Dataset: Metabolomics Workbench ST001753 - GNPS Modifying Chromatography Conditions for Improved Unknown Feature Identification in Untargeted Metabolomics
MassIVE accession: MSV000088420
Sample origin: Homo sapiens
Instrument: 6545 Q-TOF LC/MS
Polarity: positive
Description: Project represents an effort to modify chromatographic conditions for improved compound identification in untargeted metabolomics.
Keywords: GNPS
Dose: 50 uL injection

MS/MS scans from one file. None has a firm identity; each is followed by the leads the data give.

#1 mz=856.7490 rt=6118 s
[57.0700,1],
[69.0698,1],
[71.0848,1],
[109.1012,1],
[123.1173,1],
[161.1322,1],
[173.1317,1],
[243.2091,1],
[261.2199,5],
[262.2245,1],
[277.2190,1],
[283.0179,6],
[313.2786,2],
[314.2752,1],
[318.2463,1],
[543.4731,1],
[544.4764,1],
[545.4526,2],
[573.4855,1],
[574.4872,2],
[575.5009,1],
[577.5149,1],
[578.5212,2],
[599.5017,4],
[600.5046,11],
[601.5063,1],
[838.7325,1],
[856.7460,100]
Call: Low-mass fragments fit 173.1317 C13H17+, 161.1322 C12H17+, 109.1012 C8H13+, 69.0698 C5H9+, 57.0700 C4H9+.

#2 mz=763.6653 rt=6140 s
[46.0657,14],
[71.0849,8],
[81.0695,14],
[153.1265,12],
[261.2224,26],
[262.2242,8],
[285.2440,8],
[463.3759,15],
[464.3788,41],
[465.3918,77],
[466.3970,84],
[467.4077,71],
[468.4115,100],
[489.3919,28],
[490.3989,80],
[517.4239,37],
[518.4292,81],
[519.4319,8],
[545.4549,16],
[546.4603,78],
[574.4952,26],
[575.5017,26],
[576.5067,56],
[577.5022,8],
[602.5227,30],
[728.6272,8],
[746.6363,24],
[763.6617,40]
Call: Neutral losses: NH3 to 746.6363. Low-mass fragments fit 81.0695 C6H9+, 71.0849 C5H11+.

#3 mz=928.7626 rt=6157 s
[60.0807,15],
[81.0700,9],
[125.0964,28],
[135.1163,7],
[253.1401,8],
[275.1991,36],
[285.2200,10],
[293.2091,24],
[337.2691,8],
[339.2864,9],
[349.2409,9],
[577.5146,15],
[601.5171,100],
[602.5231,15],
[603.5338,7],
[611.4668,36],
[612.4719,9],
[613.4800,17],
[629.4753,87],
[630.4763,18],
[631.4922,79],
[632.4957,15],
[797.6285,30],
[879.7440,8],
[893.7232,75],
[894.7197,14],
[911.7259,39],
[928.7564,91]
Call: Ion formula probably C57H102NO8+.
Peak assignments: 81.0700 C6H9+; 125.0964 C8H13O+; 135.1163 C10H15+; 285.2200 C20H29O+; 601.5171 C39H69O4+; 603.5338 C39H71O4+; 611.4668 C39H63O5+; 613.4800 C39H65O5+; 629.4753 C39H65O6+; 631.4922 C39H67O6+; 797.6285 C50H85O7+; 893.7232 C57H97O7+ (loss of H2O + NH3); 894.7197 C56H96NO7+ (loss of CH6O); 928.7564 C57H102NO8+ (precursor)

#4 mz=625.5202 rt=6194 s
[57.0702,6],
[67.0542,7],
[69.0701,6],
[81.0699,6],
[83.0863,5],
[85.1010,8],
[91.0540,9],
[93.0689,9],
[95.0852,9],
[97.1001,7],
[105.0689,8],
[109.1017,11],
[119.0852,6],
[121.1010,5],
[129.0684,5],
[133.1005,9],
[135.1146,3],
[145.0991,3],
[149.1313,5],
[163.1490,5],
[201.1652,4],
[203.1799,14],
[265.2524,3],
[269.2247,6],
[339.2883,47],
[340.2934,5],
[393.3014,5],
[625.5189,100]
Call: Ion formula probably C41H69O4+.
Peak assignments: 57.0702 C4H9+; 67.0542 C5H7+; 69.0701 C5H9+; 81.0699 C6H9+; 83.0863 C6H11+; 85.1010 C6H13+; 91.0540 C7H7+; 93.0689 C7H9+; 95.0852 C7H11+; 97.1001 C7H13+; 105.0689 C8H9+; 109.1017 C8H13+; 119.0852 C9H11+; 121.1010 C9H13+; 133.1005 C10H13+; 149.1313 C11H17+; 203.1799 C15H23+; 265.2524 C18H33O+; 339.2883 C21H39O3+; 625.5189 C41H69O4+ (precursor)

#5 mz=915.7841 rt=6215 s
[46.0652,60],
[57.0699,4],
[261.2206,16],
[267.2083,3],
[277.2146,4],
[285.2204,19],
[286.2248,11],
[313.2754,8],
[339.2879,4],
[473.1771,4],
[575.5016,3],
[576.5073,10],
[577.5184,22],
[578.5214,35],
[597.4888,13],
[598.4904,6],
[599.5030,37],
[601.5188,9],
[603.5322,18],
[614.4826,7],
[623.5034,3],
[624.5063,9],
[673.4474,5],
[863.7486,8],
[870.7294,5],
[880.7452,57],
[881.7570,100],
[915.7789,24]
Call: Neutral losses: H2O + NH3 to 880.7452. Low-mass fragments fit 46.0652 C2H8N+.

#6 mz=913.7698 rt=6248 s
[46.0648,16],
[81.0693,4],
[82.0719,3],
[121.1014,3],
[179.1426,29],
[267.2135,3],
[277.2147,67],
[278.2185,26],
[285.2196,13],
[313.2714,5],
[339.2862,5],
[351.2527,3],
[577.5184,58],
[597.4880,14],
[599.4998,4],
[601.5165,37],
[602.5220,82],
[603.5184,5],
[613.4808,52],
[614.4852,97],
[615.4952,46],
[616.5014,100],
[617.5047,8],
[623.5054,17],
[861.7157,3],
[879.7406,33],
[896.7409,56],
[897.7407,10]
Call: Neutral losses: NH3 to 896.7409. Low-mass fragments fit 46.0648 C2H8N+.

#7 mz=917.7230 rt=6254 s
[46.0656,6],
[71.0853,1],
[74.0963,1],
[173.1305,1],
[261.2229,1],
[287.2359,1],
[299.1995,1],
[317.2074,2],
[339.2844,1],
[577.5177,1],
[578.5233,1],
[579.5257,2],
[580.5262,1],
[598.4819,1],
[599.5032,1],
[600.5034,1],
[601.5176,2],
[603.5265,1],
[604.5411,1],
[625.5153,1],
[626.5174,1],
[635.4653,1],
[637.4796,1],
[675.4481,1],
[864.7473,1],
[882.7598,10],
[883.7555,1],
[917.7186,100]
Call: Ion formula probably C57H98NaO7+.

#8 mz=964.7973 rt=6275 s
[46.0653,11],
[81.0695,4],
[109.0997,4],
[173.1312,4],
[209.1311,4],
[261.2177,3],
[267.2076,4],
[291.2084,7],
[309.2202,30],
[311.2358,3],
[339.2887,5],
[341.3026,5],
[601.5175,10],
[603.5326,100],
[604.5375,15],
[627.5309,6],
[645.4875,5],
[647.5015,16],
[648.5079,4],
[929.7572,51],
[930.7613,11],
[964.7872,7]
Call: Neutral losses: H2O + NH3 to 929.7572. Low-mass fragments fit 46.0653 C2H8N+.

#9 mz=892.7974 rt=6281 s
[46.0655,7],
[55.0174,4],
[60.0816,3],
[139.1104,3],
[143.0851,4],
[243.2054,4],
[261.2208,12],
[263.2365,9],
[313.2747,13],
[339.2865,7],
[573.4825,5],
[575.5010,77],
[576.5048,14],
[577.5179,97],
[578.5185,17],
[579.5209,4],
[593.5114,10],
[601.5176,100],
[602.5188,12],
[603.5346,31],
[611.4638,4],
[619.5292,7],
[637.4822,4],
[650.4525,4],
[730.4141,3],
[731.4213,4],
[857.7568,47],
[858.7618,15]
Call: Composition C55H106NO7+; not identified further. Class: Glycerolipids.
Peak assignments: 261.2208 C18H29O+; 263.2365 C18H31O+; 575.5010 C37H67O4+; 577.5179 C37H69O4+; 593.5114 C37H69O5+; 603.5346 C39H71O4+; 619.5292 C39H71O5+; 857.7568 C55H101O6+ (loss of H2O + NH3)

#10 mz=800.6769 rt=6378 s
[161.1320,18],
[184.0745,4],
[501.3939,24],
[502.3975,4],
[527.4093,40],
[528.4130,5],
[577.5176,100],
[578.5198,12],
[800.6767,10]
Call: Ion formula probably C50H90NO6+.
Peak assignments: 161.1320 C12H17+; 501.3939 C32H53O4+; 527.4093 C34H55O4+; 577.5176 C37H69O4+; 800.6767 C50H90NO6+ (precursor)

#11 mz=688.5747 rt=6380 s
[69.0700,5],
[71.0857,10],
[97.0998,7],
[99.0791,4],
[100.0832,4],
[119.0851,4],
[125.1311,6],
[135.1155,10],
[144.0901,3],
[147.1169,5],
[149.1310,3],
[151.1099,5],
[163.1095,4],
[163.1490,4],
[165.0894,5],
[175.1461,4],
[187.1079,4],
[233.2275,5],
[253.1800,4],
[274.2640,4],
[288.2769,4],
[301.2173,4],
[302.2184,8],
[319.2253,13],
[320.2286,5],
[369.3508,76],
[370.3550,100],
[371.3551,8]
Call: Low-mass fragments fit 147.1169 C11H15+, 71.0857 C5H11+.

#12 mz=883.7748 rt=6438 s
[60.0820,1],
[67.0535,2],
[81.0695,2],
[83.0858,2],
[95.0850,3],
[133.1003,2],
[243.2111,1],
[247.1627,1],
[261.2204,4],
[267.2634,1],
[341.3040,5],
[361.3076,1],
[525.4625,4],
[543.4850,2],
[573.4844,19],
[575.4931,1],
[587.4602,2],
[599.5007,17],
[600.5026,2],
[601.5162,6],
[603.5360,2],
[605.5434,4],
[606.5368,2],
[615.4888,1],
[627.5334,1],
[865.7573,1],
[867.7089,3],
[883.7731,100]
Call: Ion formula probably C55H104NaO6+. This spectrum alone may not be enough to confirm it.
Peak assignments: 67.0535 C5H7+; 81.0695 C6H9+; 83.0858 C6H11+; 95.0850 C7H11+; 133.1003 C10H13+; 243.2111 C18H27+; 261.2204 C18H29O+; 341.3040 C21H41O3+; 361.3076 C22H42NaO2+; 525.4625 C34H62NaO2+; 573.4844 C35H66NaO4+; 599.5007 C37H68NaO4+; 603.5360 C39H71O4+; 627.5334 C39H72NaO4+; 883.7731 C55H104NaO6+ (precursor)

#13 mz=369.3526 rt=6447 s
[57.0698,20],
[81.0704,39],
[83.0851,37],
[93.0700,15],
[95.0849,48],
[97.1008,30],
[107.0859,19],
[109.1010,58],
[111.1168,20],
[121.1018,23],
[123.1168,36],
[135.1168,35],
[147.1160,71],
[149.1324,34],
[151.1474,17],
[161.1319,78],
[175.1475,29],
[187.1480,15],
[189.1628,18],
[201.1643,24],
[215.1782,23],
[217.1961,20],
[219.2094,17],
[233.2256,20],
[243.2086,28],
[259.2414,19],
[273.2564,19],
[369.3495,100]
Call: [M+H-2H2O]+ of C27H48O2; a weak lead is 5-beta-cholestan-3-beta,6-beta-diol, CC(C)CCCC(C)C1CCC2C3CC(O)C4CC(O)CCC4(C)C3CCC12C or something close to it. Class: Steroids and steroid derivatives.
Peak assignments: 57.0698 C4H9+; 81.0704 C6H9+; 83.0851 C6H11+; 93.0700 C7H9+; 95.0849 C7H11+; 97.1008 C7H13+; 107.0859 C8H11+; 109.1010 C8H13+; 111.1168 C8H15+; 121.1018 C9H13+; 123.1168 C9H15+; 135.1168 C10H15+; 147.1160 C11H15+; 149.1324 C11H17+; 151.1474 C11H19+; 161.1319 C12H17+; 175.1475 C13H19+; 187.1480 C14H19+; 189.1628 C14H21+; 201.1643 C15H21+; 215.1782 C16H23+; 233.2256 C17H29+; 259.2414 C19H31+; 273.2564 C20H33+ (loss of C7H12); 369.3495 C27H45+ (precursor)
Possible structures (probability): Cholesterol, CC(C)CCCC(C)C1CCC2C3CC=C4CC(O)CCC4(C)C3CCC12C as [M+H-H2O]+: 0.30; 5-beta-cholestan-3-beta,6-beta-diol, CC(C)CCCC(C)C1CCC2C3CC(O)C4CC(O)CCC4(C)C3CCC12C as [M+H-2H2O]+: 0.05; something else: 0.65

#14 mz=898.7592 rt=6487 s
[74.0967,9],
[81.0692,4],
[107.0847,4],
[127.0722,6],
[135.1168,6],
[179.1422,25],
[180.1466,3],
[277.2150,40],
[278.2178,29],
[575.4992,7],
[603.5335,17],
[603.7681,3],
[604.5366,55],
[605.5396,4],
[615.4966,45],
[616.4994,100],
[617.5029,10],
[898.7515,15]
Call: Low-mass fragments fit 135.1168 C10H15+, 74.0967 C4H12N+.

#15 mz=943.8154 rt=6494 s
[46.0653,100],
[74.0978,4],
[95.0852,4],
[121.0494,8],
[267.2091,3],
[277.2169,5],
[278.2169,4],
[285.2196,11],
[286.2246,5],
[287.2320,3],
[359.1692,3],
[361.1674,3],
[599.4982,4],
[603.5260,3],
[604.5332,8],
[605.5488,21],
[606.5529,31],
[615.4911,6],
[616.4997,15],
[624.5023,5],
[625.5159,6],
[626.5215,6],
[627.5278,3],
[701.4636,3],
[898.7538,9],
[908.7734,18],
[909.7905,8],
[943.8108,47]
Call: Neutral losses: H2O + NH3 to 908.7734. Low-mass fragments fit 121.0494 C4H9O4+, 46.0653 C2H8N+.

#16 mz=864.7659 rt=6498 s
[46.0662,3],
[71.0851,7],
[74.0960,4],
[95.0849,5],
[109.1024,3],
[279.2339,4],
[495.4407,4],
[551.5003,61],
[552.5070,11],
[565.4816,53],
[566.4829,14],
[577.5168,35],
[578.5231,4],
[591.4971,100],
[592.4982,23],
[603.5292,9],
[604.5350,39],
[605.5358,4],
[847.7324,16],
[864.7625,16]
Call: Ion formula probably C53H102NO7+.
Peak assignments: 71.0851 C5H11+; 95.0849 C7H11+; 565.4816 C35H65O5+; 577.5168 C37H69O4+; 591.4971 C37H67O5+; 864.7625 C53H102NO7+ (precursor)

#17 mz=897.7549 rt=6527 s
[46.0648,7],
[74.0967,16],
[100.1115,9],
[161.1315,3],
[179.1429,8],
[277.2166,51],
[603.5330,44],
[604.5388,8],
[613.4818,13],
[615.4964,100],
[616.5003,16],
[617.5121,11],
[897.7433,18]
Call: Ion formula probably C57H101O7+. Another ion of the same compound would help confirm this.
Peak assignments: 179.1429 C12H19O+; 277.2166 C18H29O2+; 603.5330 C39H71O4+; 613.4818 C39H65O5+; 615.4964 C39H67O5+; 617.5121 C39H69O5+; 897.7433 C57H101O7+ (precursor)

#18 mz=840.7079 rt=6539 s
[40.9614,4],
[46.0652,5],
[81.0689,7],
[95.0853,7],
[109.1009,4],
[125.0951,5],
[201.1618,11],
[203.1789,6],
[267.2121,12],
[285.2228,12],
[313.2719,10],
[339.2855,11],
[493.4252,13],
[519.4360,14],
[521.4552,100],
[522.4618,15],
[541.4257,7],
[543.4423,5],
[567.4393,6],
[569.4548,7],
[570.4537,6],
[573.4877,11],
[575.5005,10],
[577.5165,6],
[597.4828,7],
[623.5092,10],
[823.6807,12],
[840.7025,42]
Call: C53H94NO6+; most likely C53H90O6 as [M+NH4]+. No structure assigned.
Peak assignments: 81.0689 C6H9+; 95.0853 C7H11+; 109.1009 C8H13+; 125.0951 C8H13O+; 203.1789 C15H23+; 493.4252 C31H57O4+; 521.4552 C33H61O4+; 541.4257 C35H57O4+; 567.4393 C37H59O4+; 569.4548 C37H61O4+; 573.4877 C37H65O4+; 577.5165 C37H69O4+; 823.6807 C53H91O6+ (loss of NH3); 840.7025 C53H94NO6+ (precursor)

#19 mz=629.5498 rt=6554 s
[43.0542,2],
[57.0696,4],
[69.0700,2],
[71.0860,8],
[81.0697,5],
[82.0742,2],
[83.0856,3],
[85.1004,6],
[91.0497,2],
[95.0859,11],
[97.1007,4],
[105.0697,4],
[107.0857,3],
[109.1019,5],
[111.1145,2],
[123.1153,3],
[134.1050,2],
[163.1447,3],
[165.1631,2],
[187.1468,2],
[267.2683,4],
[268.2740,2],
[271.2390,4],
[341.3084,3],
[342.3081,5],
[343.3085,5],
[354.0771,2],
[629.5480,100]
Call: Low-mass fragments fit 165.1631 C12H21+, 107.0857 C8H11+, 105.0697 C8H9+, 97.1007 C7H13+, 95.0859 C7H11+, 83.0856 C6H11+, 81.0697 C6H9+, 71.0860 C5H11+, 69.0700 C5H9+, 57.0696 C4H9+, 43.0542 C3H7+.
